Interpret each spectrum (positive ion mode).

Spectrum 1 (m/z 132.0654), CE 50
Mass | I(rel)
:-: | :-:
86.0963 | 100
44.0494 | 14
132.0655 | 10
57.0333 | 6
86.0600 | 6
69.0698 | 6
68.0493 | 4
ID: Composition C5H10NO3+; not identified further. Much of the strong signal is not assigned to this ion. The spectrum may be mixed. It comes off at 709 s.

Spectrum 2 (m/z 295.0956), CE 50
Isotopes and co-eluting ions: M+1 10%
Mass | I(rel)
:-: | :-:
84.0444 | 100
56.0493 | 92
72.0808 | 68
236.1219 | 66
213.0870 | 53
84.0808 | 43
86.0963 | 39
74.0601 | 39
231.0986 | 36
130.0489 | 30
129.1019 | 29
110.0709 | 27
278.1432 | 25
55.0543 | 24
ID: Best ion formula, uncertain: C10H19N2O6S+. It comes off at 710 s.
Possible structures for C10H18N2O6S [M+H]+ (probability): C[S+]([O-])CCC(NC(=O)C(N)CCC(=O)O)C(=O)O: 0.04; CS(=O)CCC(N)C(=O)NC(CCC(=O)O)C(=O)O (in silico): 0.04; CC(O)C(NC(=O)C(CCS(C)=O)NC=O)C(=O)O (in silico): 0.03; none of these: 0.89

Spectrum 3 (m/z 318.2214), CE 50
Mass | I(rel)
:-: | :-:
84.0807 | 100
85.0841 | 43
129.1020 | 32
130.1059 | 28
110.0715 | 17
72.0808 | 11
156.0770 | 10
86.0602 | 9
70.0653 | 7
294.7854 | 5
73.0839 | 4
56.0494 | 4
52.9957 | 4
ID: Likely formula C14H28N4O4 ([M+H]+, ion C14H29N4O4+). What was isolated is the M+1 isotope of that ion. It comes off at 710 s.

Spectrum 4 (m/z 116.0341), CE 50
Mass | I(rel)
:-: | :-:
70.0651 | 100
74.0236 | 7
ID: Composition C4H6NO3+; not identified further. Another ion of the same compound would help confirm this. Much of the strong signal is not assigned to this ion. The spectrum may be mixed. It comes off at 711 s.

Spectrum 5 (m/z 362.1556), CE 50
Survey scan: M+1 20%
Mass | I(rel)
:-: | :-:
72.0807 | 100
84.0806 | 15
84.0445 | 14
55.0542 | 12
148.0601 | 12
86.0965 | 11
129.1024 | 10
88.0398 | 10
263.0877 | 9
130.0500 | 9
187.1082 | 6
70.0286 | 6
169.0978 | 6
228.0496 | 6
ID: Fragment formulas: 84.0806 C5H10N+, 84.0445 C4H6NO+, 72.0807 C4H10N+, 55.0542 C4H7+. Tentatively Val-Asp-Glu, CC(C)C(N)C(=O)NC(CC(=O)O)C(=O)NC(CCC(=O)O)C(=O)O or a related isomer (C14H23N3O8, [M+H]+). It comes off at 711 s.
Possible structures for C14H23N3O8 [M+H]+ (probability): Val-Asp-Glu, CC(C)C(N)C(=O)NC(CC(=O)O)C(=O)NC(CCC(=O)O)C(=O)O: 0.63; none of these: 0.37

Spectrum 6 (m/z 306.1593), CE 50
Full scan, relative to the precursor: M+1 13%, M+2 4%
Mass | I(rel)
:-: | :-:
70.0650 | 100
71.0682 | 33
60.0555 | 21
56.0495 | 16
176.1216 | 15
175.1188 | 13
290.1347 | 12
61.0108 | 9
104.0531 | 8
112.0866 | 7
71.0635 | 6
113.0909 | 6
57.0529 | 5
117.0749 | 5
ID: Likely formula C11H23N5O3S ([M+H]+, ion C11H24N5O3S+). It comes off at 711 s.

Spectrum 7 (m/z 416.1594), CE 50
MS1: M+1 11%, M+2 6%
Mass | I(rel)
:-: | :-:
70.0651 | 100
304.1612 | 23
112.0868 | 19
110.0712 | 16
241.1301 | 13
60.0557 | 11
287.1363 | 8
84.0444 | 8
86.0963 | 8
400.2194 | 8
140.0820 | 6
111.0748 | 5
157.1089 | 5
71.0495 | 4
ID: Tentatively CSCCC(N)C(=O)NC(Cc1cnc[nH]1)C(=O)NC(CCC(=O)O)C(=O)O or a related isomer (C16H25N5O6S, [M+H]+). This scan alone may not settle the call. It comes off at 711 s.
Possible structures for C16H25N5O6S [M+H]+ (probability): CSCCC(N)C(=O)NC(Cc1cnc[nH]1)C(=O)NC(CCC(=O)O)C(=O)O: 0.58; none of these: 0.42

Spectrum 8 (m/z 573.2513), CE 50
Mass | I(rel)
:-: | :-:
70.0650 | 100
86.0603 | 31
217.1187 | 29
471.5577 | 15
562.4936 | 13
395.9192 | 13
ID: Likely formula C23H36N6O11 ([M+H]+, ion C23H37N6O11+). This scan alone may not settle the call. It comes off at 711 s.

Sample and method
Species: Escherichia coli
Acquired on: Thermo Orbitrap Exploris 240
Time: 0 h
Strain: clinical isolate
Material: culture supernatant
Dose: 4x MIC
Title: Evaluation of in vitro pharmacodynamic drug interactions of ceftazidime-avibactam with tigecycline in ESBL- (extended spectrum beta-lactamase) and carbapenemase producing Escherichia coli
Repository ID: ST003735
